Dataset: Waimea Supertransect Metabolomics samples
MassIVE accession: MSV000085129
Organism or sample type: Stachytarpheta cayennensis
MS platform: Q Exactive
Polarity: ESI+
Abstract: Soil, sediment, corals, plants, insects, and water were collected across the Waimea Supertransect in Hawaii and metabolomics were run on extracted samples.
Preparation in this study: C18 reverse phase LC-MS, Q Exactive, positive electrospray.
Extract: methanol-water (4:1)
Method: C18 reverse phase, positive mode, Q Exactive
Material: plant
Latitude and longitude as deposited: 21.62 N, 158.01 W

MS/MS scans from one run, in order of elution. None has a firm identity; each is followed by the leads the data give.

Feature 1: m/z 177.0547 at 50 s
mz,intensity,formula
79.055,31,
88.969,67,
90.948,39,
91.055,143,C7H7+
93.070,449,C7H9+
95.050,68,C6H7O+
103.055,44,C8H7+
105.070,93,C8H9+
107.951,73,
121.065,289,C8H9O+
125.961,42,
128.951,392,
131.049,46,C9H7O+
135.945,166,
146.961,118,
149.060,999,C9H9O2+
153.956,50,
158.961,46,
159.044,44,C10H7O2+
177.055,563,C10H9O3+ precursor
Identity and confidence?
Best ion formula, uncertain: C10H9O3+.

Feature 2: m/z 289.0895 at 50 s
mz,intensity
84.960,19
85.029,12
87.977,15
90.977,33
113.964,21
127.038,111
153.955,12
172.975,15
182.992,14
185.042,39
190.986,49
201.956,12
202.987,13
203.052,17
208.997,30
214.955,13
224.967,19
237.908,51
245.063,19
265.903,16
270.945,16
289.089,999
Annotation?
Ion formula C10H18NaO8+; adduct and structure open. A better scan would help confirm this.

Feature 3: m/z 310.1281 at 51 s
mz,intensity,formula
87.045,282,C4H7O2+
152.934,12,
174.055,157,C10H8NO2+
176.071,23,C10H10NO2+
178.086,18,
188.070,16,C11H10NO2+
192.065,167,C10H10NO3+
206.082,87,C11H12NO3+
210.076,20,C10H12NO4+
219.966,20,
224.092,143,C11H14NO4+
259.749,13,
278.102,113,
310.128,999,C15H20NO6+ precursor
Best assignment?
C15H20NO6+; most likely C15H19NO6 as [M+H]+. No structure assigned.

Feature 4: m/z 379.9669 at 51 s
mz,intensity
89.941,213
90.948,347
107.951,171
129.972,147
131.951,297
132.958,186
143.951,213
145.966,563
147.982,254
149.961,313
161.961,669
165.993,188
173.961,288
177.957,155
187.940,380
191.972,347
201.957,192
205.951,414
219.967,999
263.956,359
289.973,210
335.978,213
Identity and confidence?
Likely inorganic or metal-containing ion.

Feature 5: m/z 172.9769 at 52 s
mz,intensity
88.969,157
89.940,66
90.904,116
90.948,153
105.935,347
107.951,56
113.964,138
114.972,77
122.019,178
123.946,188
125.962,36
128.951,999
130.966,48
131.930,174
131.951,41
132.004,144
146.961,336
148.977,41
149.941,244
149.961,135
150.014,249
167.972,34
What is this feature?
Likely inorganic or metal-containing ion.

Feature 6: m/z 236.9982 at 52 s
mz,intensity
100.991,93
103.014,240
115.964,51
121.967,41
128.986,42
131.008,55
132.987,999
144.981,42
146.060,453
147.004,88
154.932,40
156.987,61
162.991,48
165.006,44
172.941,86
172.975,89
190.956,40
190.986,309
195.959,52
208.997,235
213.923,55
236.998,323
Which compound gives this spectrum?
Likely inorganic or metal-containing ion. A better scan would help confirm this.

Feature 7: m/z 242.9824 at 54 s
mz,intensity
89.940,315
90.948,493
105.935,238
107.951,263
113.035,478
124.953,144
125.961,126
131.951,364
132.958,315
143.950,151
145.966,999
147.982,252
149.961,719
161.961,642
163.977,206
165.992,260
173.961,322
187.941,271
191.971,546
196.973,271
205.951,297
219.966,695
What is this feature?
Likely inorganic or metal-containing ion.

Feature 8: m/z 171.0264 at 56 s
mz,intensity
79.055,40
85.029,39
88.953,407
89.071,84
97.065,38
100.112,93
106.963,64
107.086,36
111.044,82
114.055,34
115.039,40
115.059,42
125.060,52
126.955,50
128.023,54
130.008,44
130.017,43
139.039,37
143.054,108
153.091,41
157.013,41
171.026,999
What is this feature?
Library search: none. Formula: undetermined. Fragments with one fitting formula: 115.039 C5H7O3+, 85.029 C4H5O2+.

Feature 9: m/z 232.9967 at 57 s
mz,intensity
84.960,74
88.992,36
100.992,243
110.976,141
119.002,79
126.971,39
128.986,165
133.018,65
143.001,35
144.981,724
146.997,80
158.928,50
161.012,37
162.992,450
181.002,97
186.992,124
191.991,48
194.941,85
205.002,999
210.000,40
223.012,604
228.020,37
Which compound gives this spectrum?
Reads as calcium adduct ion (CaC6H9O7+).

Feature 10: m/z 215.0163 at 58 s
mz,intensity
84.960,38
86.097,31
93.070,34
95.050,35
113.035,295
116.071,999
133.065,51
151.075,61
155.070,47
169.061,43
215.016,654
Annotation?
Best ion formula, uncertain: C6H8NaO7+. Some main peaks are unassigned, so the spectrum may be mixed.

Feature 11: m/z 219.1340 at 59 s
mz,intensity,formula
86.097,760,C5H12N+
87.056,77,C3H7N2O+
100.991,81,
110.976,44,
128.108,47,C7H14NO+
128.986,31,
132.102,999,C6H14NO2+
144.982,69,
146.997,40,
154.932,35,
154.943,33,
165.008,69,
172.944,112,
172.977,69,
173.128,633,C8H17N2O2+
177.969,33,
190.954,66,
190.986,148,
195.959,31,
201.123,92,
208.997,124,
219.133,210,C9H19N2O4+ precursor
Identity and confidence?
[M+H]+ of C9H18N2O4; a weak lead is Serylleucine, CC(C)CC(NC(=O)C(N)CO)C(=O)O or something close to it. Class: Carboxylic acids and derivatives. A better scan would help confirm this.
Ranked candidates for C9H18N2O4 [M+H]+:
- Serylleucine, CC(C)CC(NC(=O)C(N)CO)C(=O)O: 0.40
- Ser-Ile, CCC(C)C(NC(=O)C(N)CO)C(=O)O: 0.12
- CC(C)CC(NC(=O)C(O)CN)C(=O)O: 0.06
- none of these: 0.42

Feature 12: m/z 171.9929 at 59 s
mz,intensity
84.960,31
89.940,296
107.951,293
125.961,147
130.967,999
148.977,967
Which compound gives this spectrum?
Likely inorganic or metal-containing ion.

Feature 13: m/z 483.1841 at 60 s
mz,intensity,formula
104.032,18,
303.120,300,C15H20NaO5+
321.132,125,C15H22NaO6+
483.184,999,C21H32NaO11+ precursor
What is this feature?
Best ion formula, uncertain: C21H32NaO11+. A better scan would help confirm this.

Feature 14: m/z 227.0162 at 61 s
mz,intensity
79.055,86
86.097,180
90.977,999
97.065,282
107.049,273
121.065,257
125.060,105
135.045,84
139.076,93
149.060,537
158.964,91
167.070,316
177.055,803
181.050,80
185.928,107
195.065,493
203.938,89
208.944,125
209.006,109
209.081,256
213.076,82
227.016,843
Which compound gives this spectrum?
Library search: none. Formula: undetermined. Precursor loses H2O to 209.006.

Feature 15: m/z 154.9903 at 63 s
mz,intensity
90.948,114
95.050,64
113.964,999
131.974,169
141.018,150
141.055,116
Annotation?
Reads as iron adduct ion (FeC4H7N2O+).

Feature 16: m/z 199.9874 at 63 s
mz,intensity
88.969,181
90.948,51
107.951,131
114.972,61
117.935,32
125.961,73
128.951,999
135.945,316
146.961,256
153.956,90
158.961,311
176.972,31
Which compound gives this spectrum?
Likely inorganic or metal-containing ion.

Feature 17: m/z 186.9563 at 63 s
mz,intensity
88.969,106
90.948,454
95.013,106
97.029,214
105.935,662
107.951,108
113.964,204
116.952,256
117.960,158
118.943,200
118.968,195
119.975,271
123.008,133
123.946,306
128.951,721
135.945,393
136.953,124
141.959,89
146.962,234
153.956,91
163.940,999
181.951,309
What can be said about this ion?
Likely inorganic or metal-containing ion.

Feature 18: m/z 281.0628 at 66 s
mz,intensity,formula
81.045,33,
84.960,50,
118.972,96,
122.072,69,
123.079,288,
136.076,242,
166.946,35,
174.969,41,
186.968,39,
203.032,38,
216.952,66,
216.992,76,
219.899,47,
220.935,124,
231.027,96,
234.963,59,
234.988,65,
237.907,64,
239.904,42,
263.053,999,C11H12NaO6+
281.063,346,C11H14NaO7+ precursor
Identity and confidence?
C11H14NaO7+; most likely C11H14O7 as [M+Na]+. No structure assigned. A better scan would help confirm this.

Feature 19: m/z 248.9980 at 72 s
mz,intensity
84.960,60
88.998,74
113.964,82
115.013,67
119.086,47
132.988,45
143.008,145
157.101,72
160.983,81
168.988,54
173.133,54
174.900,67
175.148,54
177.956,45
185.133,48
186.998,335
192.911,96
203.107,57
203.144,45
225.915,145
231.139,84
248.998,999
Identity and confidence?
Likely inorganic or metal-containing ion. A better scan would help confirm this.

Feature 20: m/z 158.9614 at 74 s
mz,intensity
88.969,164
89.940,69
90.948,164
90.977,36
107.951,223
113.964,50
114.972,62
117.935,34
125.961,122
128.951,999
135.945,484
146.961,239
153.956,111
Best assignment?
Likely inorganic or metal-containing ion.

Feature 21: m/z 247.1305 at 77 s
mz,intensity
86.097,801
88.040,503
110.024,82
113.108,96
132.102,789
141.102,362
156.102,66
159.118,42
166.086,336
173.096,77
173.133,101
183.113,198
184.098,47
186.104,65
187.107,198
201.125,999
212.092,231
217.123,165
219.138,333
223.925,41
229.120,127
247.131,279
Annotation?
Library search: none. Formula: undetermined. Precursor loses H2O to 229.120, CH2O2 to 201.125. Fragments with one fitting formula: 156.102 C8H14NO2+, 132.102 C6H14NO2+, 113.108 C6H13N2+, 88.040 C3H6NO2+, 86.097 C5H12N+.

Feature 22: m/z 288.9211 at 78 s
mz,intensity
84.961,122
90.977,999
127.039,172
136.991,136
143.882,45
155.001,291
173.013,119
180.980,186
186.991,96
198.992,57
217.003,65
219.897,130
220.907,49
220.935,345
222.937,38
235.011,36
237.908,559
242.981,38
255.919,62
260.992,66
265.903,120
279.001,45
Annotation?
Likely inorganic or metal-containing ion.
